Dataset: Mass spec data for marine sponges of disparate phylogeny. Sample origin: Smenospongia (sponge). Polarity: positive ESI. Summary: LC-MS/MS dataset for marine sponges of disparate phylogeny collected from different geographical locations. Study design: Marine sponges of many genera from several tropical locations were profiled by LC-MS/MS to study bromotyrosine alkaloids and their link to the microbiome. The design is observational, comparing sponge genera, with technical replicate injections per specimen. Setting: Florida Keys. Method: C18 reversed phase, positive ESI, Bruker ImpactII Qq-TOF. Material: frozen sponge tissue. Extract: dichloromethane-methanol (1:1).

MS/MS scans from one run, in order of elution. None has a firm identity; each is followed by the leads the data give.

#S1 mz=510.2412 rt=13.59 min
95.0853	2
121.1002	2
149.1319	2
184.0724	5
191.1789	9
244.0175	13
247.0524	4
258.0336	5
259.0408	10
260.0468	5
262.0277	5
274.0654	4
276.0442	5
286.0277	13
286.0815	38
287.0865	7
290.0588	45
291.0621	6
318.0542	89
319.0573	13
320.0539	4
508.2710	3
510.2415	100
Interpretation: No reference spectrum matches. Candidate ion formulas, none certain: C28H36N3O4S+, score 0.28.

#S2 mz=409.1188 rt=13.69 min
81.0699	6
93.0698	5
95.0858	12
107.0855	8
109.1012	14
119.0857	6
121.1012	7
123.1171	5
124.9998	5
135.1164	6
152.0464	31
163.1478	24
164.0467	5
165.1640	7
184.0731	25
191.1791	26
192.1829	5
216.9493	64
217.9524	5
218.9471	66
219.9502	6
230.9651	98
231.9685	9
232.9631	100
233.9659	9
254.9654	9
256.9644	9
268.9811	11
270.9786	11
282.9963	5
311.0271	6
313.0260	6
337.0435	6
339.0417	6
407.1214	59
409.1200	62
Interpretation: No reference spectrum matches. No confident formula. Fragments with one fitting formula: 165.1640 C12H21+, 163.1478 C12H19+, 135.1164 C10H15+, 121.1012 C9H13+, 119.0857 C9H11+, 109.1012 C8H13+, 107.0855 C8H11+, 95.0858 C7H11+, 81.0699 C6H9+.

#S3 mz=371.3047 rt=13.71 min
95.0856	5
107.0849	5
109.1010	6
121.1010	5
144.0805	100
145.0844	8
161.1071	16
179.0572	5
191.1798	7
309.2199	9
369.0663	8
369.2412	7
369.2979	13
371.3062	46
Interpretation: Likely tryptamine-C14:0, CCCCCCCCCCCCCC(=O)NCCc1c[nH]c2ccccc12 or a close isomer (C24H38N2O, [M+H]+). Likely class: Indoles and derivatives.
Annotated peaks: 95.0856: C7H11+; 107.0849: C8H11+; 109.1010: C8H13+; 121.1010: C9H13+; 144.0805: C10H10N+; 161.1071: C10H13N2+; 371.3062: C24H39N2O+ (precursor)
Chance of each structure for C24H38N2O [M+H]+: tryptamine-C14:0, CCCCCCCCCCCCCC(=O)NCCc1c[nH]c2ccccc12: 23%; none of these: 77%

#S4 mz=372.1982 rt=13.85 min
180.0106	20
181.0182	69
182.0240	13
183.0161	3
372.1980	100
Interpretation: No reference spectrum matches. Candidate ion formulas, none certain: C22H30NO2S+, score 0.36.

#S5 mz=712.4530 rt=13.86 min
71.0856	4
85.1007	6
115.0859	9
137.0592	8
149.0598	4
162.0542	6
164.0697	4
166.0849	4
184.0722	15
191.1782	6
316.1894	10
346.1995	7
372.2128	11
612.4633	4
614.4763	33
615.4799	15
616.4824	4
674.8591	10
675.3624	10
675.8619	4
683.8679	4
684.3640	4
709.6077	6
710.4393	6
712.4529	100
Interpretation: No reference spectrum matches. No confident formula. Precursor loses H3PO4 to 614.4763. Fragments with one fitting formula: 115.0859 C5H11N2O+, 85.1007 C6H13+, 71.0856 C5H11+.

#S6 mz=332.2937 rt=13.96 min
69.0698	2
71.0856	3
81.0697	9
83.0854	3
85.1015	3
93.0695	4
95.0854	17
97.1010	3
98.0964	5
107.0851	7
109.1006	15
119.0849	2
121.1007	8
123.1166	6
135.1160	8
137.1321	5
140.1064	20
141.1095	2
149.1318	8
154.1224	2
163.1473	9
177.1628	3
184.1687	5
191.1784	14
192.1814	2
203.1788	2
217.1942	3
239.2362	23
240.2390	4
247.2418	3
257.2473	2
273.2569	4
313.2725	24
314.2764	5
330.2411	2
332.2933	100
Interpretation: Composition C22H38NO+; not identified further.
Annotated peaks: 69.0698: C5H9+; 71.0856: C5H11+; 81.0697: C6H9+; 83.0854: C6H11+; 85.1015: C6H13+; 93.0695: C7H9+; 95.0854: C7H11+; 97.1010: C7H13+; 98.0964: C6H12N+; 107.0851: C8H11+; 109.1006: C8H13+; 119.0849: C9H11+; 121.1007: C9H13+; 123.1166: C9H15+; 135.1160: C10H15+ (C12H23NO lost); 137.1321: C10H17+ (C12H21NO lost); 140.1064: C8H14NO+ (C14H24 lost); 149.1318: C11H17+ (C11H21NO lost); 154.1224: C9H16NO+ (C13H22 lost); 163.1473: C12H19+ (C10H19NO lost); 177.1628: C13H21+ (C9H17NO lost); 184.1687: C11H22NO+ (C11H16 lost); 203.1788: C15H23+ (C7H15NO lost); 217.1942: C16H25+ (C6H13NO lost); 239.2362: C16H31O+ (C6H7N lost); 247.2418: C18H31+ (C4H7NO lost); 273.2569: C20H33+ (C2H5NO lost); 332.2933: C22H38NO+ (precursor)

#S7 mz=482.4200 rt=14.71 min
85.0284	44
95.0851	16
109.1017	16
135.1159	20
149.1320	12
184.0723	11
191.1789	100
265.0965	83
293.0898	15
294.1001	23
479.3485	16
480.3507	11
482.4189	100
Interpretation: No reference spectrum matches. No confident formula. Fragments with one fitting formula: 149.1320 C11H17+, 135.1159 C10H15+, 109.1017 C8H13+, 95.0851 C7H11+, 85.0284 C4H5O2+.

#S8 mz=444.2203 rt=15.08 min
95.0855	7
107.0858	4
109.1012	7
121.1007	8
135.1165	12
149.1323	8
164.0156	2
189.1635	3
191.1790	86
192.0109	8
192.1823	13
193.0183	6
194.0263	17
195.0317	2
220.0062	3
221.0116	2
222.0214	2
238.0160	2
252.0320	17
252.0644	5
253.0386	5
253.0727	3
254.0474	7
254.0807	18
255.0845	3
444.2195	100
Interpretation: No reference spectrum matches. Candidate ion formulas, none certain: C25H34NO4S+, score 0.22. Fragments with one fitting formula: 149.1323 C11H17+, 135.1165 C10H15+, 121.1007 C9H13+, 109.1012 C8H13+, 95.0855 C7H11+.

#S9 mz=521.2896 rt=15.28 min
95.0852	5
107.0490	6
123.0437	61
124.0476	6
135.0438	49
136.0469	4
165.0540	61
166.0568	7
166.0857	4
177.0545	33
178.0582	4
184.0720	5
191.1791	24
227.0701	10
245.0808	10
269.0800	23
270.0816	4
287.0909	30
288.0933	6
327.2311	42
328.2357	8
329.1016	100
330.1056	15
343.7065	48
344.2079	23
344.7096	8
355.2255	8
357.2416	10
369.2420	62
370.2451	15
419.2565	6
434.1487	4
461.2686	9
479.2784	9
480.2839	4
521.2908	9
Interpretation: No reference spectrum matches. Candidate ion formulas, none certain: C32H41O6+, score 0.51. If C32H41O6+: peaks explained: 479.2784 C30H39O5+, 461.2686 C30H37O4+, 419.2565 C28H35O3+, 369.2420 C24H33O3+, 357.2416 C23H33O3+, 355.2255 C23H31O3+, 329.1016 C18H17O6+, 327.2311 C22H31O2+, 287.0909 C16H15O5+, 269.0800 C16H13O4+, 245.0808 C14H13O4+, 227.0701 C14H11O3+, 177.0545 C10H9O3+, 165.0540 C9H9O3+, 135.0438 C8H7O2+, 123.0437 C7H7O2+, 107.0490 C7H7O+, 95.0852 C7H11+.

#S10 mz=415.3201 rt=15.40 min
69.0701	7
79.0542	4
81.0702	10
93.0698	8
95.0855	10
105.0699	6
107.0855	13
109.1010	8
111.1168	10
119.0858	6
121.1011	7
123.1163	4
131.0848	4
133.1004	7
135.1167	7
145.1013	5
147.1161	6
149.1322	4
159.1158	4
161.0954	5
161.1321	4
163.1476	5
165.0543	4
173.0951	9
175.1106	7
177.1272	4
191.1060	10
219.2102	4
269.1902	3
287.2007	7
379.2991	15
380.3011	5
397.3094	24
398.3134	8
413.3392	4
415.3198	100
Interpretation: Tentatively CC(C)=CCCC(C)C1CCC2C1(C)CCC1C23C=CC2(CC(O)CCC12C)OO3 (C27H42O3, [M+H]+). Likely class: Steroids and steroid derivatives.
Annotated peaks: 69.0701: C5H9+; 79.0542: C6H7+; 81.0702: C6H9+; 93.0698: C7H9+; 95.0855: C7H11+; 105.0699: C8H9+; 107.0855: C8H11+; 109.1010: C8H13+; 111.1168: C8H15+; 119.0858: C9H11+; 121.1011: C9H13+; 123.1163: C9H15+; 131.0848: C10H11+; 133.1004: C10H13+; 135.1167: C10H15+; 145.1013: C11H13+; 147.1161: C11H15+; 149.1322: C11H17+; 159.1158: C12H15+; 161.0954: C11H13O+; 161.1321: C12H17+; 163.1476: C12H19+; 165.0543: C9H9O3+; 173.0951: C12H13O+; 175.1106: C12H15O+; 177.1272: C12H17O+; 191.1060: C12H15O2+; 219.2102: C16H27+ (C11H16O3 lost); 269.1902: C19H25O+ (C8H18O2 lost); 287.2007: C19H27O2+ (C8H16O lost); 379.2991: C27H39O+ (2 H2O lost); 397.3094: C27H41O2+ (H2O lost); 415.3198: C27H43O3+ (precursor)
Chance of each structure for C27H42O3 [M+H]+: CC(C)=CCCC(C)C1CCC2C1(C)CCC1C23C=CC2(CC(O)CCC12C)OO3: 57%; CCC(C)C=CC(C)C1CCC2C1(C)CCC1C23C=CC2(CC(O)CCC12C)OO3: 3%; CC(CCCC(C)(C)O)C1CCC2C(=Cc3occ4c3CC(O)CC4)CCCC21C: 3%; none of these: 37%

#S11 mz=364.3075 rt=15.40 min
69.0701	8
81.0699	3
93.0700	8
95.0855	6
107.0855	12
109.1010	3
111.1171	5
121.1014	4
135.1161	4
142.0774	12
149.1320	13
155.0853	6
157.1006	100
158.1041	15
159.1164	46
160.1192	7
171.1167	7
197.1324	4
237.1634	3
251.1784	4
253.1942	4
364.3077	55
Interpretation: Ion formula probably C27H39+. The selected precursor is its M+1 isotope peak.

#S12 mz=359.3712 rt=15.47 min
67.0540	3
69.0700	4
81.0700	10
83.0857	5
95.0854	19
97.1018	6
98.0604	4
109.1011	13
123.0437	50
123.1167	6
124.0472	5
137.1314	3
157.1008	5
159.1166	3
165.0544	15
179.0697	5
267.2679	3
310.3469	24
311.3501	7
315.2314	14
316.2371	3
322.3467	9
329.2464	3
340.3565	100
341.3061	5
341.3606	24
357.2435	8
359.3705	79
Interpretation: Composition C22H48NO2+; not identified further. The selected precursor is its M+1 isotope peak.

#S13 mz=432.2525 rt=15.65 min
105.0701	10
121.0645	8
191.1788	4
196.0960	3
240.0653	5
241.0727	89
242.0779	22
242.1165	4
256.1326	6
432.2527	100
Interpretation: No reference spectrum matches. No confident formula. Fragments with one fitting formula: 121.0645 C8H9O+, 105.0701 C8H9+.

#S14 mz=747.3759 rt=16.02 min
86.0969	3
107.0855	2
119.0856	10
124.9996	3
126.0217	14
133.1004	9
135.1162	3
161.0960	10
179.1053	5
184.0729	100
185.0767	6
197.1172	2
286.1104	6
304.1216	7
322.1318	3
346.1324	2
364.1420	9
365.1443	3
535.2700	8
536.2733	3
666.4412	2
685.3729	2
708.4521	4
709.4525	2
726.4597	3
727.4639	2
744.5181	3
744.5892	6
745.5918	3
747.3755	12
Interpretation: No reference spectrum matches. No confident formula. Fragments with one fitting formula: 133.1004 C10H13+, 119.0856 C9H11+.

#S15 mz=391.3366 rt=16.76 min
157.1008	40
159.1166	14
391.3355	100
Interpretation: Ion formula probably C29H43+. Another ion of the same compound would help confirm this.
Annotated peaks: 157.1008: C12H13+; 159.1166: C12H15+; 391.3355: C29H43+ (precursor)

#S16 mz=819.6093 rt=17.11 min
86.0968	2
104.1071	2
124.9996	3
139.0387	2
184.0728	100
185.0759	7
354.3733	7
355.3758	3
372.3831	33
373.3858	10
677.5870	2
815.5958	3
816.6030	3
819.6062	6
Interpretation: Likely the lipid PC O-40:7 (C48H84NO7P, [M+H]+). The selected precursor is its M+1 isotope peak.
